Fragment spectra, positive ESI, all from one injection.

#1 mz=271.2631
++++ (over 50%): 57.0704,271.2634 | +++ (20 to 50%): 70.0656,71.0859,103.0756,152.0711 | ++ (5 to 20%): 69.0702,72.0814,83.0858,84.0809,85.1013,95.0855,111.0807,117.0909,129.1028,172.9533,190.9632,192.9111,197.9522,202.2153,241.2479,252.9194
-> Low-mass fragments fit 103.0756 C5H11O2+, 85.1013 C6H13+, 83.0858 C6H11+, 71.0859 C5H11+, 70.0656 C4H8N+, 69.0702 C5H9+, 57.0704 C4H9+. Often a marker: 70.0656 (proline immonium); isomers are possible. Elutes at 0.6 min.

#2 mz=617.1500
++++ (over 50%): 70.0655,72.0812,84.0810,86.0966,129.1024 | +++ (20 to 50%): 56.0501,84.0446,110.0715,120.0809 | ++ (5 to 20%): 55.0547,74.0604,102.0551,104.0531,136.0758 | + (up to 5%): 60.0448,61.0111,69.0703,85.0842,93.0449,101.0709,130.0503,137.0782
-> Low-mass fragments fit 136.0758 C8H10NO+, 129.1024 C6H13N2O+, 120.0809 C8H10N+, 110.0715 C5H8N3+, 102.0551 C4H8NO2+, 86.0966 C5H12N+, 84.0810 C5H10N+, 84.0446 C4H6NO+, 74.0604 C3H8NO+, 72.0812 C4H10N+, 70.0655 C4H8N+, 56.0501 C3H6N+, 55.0547 C4H7+. Often a marker: 136.0758 (tyrosine immonium), 120.0809 (phenylalanine immonium), 110.0715 (histidine immonium); isomers are possible. Elutes at 3.1 min.

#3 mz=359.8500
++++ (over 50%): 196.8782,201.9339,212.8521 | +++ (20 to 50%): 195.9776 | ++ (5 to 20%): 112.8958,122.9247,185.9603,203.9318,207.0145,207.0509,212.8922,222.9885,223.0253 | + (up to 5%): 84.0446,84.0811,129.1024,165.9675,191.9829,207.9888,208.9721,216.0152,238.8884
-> Likely inorganic or metal-containing ion. Elutes at 0.2 min.

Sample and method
Organism or sample type: Mus musculus
Acquired on: Q Exactive
Study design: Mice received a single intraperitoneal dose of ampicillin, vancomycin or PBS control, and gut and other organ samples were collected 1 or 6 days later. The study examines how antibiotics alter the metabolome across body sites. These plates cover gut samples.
This injection: material: ileum; extract: methanol-water (1:1); method: reverse phase C18, positive ESI, Q Exactive
Study: ABX 3D Mouse Plates 1-16
Tags: 3DMouse
